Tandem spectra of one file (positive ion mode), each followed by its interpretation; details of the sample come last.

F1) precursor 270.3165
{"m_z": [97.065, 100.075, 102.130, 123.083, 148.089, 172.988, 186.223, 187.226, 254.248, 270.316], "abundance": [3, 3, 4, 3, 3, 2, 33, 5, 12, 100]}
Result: Ion formula probably C18H40N+. A better scan would help confirm this. Retention time: 792 s.
Fragment ions: 270.316 C18H40N+ precursor; 186.223 C12H28N+ loss of C6H12

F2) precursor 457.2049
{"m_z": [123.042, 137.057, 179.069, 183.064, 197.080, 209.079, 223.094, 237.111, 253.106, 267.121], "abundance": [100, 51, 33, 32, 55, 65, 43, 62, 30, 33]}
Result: Ion C20H34NaO10+, likely [M+Na]+ of C20H34O10; structure open. Retention time: 760 s.
Fragment ions: 267.121 C12H20NaO5+; 253.106 C11H18NaO5+; 197.080 C8H14NaO4+; 183.064 C7H12NaO4+; 179.069 C8H12NaO3+; 137.057 C6H10NaO2+

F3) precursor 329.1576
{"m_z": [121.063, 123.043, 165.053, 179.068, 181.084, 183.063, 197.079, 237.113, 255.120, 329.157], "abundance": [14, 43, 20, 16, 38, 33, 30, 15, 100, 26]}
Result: Unknown. Retention time: 764 s.

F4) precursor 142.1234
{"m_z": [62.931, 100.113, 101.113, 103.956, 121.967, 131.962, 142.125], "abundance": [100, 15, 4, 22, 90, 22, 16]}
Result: Ion formula probably C8H16NO+. Much of the strong signal is not assigned to this ion. Retention time: 789 s.

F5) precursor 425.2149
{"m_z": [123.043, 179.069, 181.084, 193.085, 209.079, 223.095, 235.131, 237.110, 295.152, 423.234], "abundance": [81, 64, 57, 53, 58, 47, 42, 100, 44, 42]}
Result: Ion C20H34NaO8+, likely [M+Na]+ of C20H34O8; structure open. Retention time: 781 s.
Fragment ions: 295.152 C14H24NaO5+; 235.131 C12H20NaO3+; 223.095 C10H16NaO4+; 193.085 C9H14NaO3+; 181.084 C8H14NaO3+; 179.069 C8H12NaO3+

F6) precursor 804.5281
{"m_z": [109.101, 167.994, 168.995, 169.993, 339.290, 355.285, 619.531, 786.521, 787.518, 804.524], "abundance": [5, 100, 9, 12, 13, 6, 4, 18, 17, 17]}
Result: Mass differences fit H2O to 786.521. By mass alone: 109.101 C8H13+. Retention time: 707 s.

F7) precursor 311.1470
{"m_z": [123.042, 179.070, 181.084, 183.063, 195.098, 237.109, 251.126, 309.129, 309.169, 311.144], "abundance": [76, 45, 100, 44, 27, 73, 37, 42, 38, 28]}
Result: Ion C14H24NaO6+, likely [M+Na]+ of C14H24O6; structure open. Retention time: 784 s.
Fragment ions: 251.126 C12H20NaO4+ loss of C2H4O2; 181.084 C8H14NaO3+; 179.070 C8H12NaO3+

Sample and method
Source given for the study: food metagenome
MS platform: maXis
Preparation in this study: Ethanol extraction of food and beverage samples; C18 reversed-phase UHPLC; Bruker maXis Impact Q-TOF; positive polarity LC-MS/MS with ramped collision energies.
Method: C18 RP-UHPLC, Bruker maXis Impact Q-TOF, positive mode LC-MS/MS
Material: food and beverage
Extract: ethanol
Study: Global Foodomics dataset 3500
